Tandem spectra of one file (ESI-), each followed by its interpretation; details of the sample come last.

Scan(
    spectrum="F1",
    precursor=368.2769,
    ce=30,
    ions=[(59.0130, 8, "C2H3O2-"), (61.9860, 25), (74.0238, 36, "C2H4NO2-"), (104.0319, 43), (149.0980, 19, "C10H13O-"), (263.2389, 34, "C18H31O-"), (338.2627, 19), (368.2792, 100, "C21H38NO4- (precursor)")]
)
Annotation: The ion is C21H38NO4-. Class: Carboxylic acids and derivatives. This scan alone may not settle the call. The spectrum may be mixed. Retention 1.9 min.

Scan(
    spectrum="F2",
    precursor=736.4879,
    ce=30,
    ions=[(301.2225, 18), (303.2306, 100, "C20H31O2-"), (317.2239, 9, "C17H34O3P-"), (450.2798, 28, "C25H41NO4P-"), (450.3075, 22), (734.1807, 35)]
)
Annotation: Likely formula C41H72NO8P ([M-H]-, ion C41H71NO8P-). Retention 1.9 min.

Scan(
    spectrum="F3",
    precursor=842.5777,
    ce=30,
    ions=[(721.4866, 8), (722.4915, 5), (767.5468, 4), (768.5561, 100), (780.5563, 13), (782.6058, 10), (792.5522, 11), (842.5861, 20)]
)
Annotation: A weak lead: PC 36:4, C44H80NO8P, [M+CH3COO]-. The selected precursor is its M+2 isotope peak. Retention 2.0 min.

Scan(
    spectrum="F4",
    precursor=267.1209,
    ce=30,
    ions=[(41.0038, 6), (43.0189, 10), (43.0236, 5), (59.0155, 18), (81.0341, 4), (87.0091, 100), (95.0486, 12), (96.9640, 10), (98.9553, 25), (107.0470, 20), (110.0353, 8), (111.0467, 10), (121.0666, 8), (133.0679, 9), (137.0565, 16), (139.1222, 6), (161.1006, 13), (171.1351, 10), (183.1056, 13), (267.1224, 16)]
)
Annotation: Small ions: 110.0353 C4H4N3O-, 87.0091 C3H3O3-, 43.0189 C2H3O-, 41.0038 C2HO-. No confident formula. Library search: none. Retention 2.0 min.

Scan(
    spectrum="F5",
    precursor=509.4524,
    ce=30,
    ions=[(148.0074, 13), (152.9905, 32), (225.1849, 8, "C14H25O2-"), (253.0891, 13), (253.2181, 17, "C16H29O2-"), (255.2310, 100, "C16H31O2-"), (271.2253, 4), (281.2389, 50), (281.2500, 18, "C18H33O2-"), (283.2560, 7), (509.4514, 25, "C32H61O4- (precursor)")]
)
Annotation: Ion formula probably C32H61O4-. This scan alone may not settle the call. Retention 2.0 min.
Chance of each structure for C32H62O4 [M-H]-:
  4-hexadecanoyloxyhexadecanoic acid, CCCCCCCCCCCCCCCC(=O)OC(CCCCCCCCCCCC)CCC(=O)O (0.14)
  3-hexadecanoyloxyhexadecanoic acid, CCCCCCCCCCCCCCCC(=O)OC(CCCCCCCCCCCCC)CC(=O)O (0.08)
  9-hexadecanoyloxyhexadecanoic acid, CCCCCCCCCCCCCCCC(=O)OC(CCCCCCC)CCCCCCCC(=O)O (0.05)
  7-hexadecanoyloxyhexadecanoic acid, CCCCCCCCCCCCCCCC(=O)OC(CCCCCCCCC)CCCCCC(=O)O (0.04)
  14-hexadecanoyloxyhexadecanoic acid, CCCCCCCCCCCCCCCC(=O)OC(CC)CCCCCCCCCCCCC(=O)O (0.04)
  something else (0.65)

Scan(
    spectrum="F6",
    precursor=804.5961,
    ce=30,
    ions=[(722.5141, 4, "C39H73NNaO9-"), (730.5756, 100), (752.5573, 12), (754.5635, 11), (754.5901, 4), (804.5850, 7)]
)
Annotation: Probably HexCer 39:2;O3, C45H85NO9, as [M+Na-2H]-. This ion alone may not settle the call. Retention 2.0 min.

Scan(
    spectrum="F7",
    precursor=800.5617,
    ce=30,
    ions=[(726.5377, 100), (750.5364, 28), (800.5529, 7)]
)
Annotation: Ion formula probably C44H81NO9P-. The selected precursor is its M+2 isotope peak. Retention 2.0 min.

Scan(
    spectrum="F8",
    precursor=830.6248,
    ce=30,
    ions=[(657.4940, 7), (709.5125, 6), (710.5196, 5), (756.5859, 100, "C43H83NO7P-"), (768.5842, 5), (780.5863, 11, "C45H83NO7P-")]
)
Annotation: Ion formula probably C46H89NO9P-. Retention 2.0 min.

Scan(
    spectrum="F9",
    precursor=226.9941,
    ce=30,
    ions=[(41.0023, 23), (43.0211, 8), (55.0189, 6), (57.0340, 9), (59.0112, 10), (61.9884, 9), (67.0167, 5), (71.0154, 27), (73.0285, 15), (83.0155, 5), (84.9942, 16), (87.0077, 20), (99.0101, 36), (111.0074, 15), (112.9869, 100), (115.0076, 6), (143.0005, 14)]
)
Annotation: Small ions: 87.0077 C3H3O3-, 73.0285 C3H5O2-, 57.0340 C3H5O-, 41.0023 C2HO-. No confident formula. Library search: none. Retention 2.0 min.

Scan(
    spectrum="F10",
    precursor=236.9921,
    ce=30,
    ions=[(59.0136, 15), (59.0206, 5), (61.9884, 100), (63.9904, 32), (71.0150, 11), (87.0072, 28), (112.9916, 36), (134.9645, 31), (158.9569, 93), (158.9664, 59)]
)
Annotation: Reads as inorganic or metal-containing ion. This scan alone may not settle the call. The spectrum may be mixed. Retention 2.0 min.

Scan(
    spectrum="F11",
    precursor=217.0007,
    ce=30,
    ions=[(59.0144, 100, "C2H3O2-"), (79.9582, 30), (137.0239, 13, "C7H5O3-"), (156.9795, 27), (156.9879, 7)]
)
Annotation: Ion formula probably C7H6ClN2O4-. Retention 2.0 min.

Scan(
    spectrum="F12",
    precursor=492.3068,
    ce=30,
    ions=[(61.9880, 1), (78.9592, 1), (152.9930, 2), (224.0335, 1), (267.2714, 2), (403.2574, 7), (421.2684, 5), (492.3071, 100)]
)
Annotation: Ion formula probably C24H47NO7P-. Retention 2.1 min.

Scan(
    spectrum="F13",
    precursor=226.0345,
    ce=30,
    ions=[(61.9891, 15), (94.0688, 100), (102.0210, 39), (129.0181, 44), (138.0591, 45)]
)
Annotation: Ion formula probably C9H8NO6-. Some main peaks are unassigned, so the spectrum may be mixed. The spectrum may be mixed. Retention 2.1 min.

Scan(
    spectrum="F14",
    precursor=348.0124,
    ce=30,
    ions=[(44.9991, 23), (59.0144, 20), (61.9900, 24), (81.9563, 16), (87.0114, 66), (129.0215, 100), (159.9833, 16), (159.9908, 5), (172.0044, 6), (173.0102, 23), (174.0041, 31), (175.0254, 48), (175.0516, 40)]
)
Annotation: Small ions: 59.0144 C2H3O2-. Tentative formulas, best first: C14H10N3O4S2- 0.12. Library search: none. Retention 2.1 min.

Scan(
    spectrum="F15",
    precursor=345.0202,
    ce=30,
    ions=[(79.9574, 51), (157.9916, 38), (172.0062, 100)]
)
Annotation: Possibly a dimer of the ion at 172.0062. Tentative formulas, best first: C12H13N2O6S2- 0.28; C14H10N4O3PS- 0.09. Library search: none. Retention 2.1 min.

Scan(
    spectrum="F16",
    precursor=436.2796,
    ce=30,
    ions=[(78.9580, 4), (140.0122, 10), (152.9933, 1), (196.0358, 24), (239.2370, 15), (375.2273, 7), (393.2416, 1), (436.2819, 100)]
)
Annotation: The ion is C21H43NO6P-. Retention 2.1 min.

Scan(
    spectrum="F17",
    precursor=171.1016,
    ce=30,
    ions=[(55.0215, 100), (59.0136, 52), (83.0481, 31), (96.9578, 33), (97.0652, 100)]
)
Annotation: The ion is C9H15O3-. Some main peaks are unassigned, so the spectrum may be mixed. Retention 2.2 min.

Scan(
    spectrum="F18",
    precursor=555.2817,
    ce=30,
    ions=[(225.0053, 1, "C9H5O7-"), (553.5165, 1), (555.2845, 100, "C25H47O11S- (precursor)")]
)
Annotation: A weak lead: SQMG 16:0, C25H48O11S, [M-H]-. Retention 2.2 min.

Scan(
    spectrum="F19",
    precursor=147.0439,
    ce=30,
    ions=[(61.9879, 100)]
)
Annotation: Ion formula probably C9H7O2-. This scan alone may not settle the call. Some main peaks are unassigned, so the spectrum may be mixed. Retention 2.2 min.

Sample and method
Source given for the study: Galaxea fascicularis, Clavularia inflata
Acquired on: ABI Sciex 6600 TripleTOF
Study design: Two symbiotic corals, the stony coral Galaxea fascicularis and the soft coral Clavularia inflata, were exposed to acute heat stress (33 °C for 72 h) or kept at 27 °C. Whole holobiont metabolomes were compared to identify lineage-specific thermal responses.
Material: whole coral holobiont
Time: 72 h
Method: HILIC, negative mode
Treatment: control (27 °C)
Run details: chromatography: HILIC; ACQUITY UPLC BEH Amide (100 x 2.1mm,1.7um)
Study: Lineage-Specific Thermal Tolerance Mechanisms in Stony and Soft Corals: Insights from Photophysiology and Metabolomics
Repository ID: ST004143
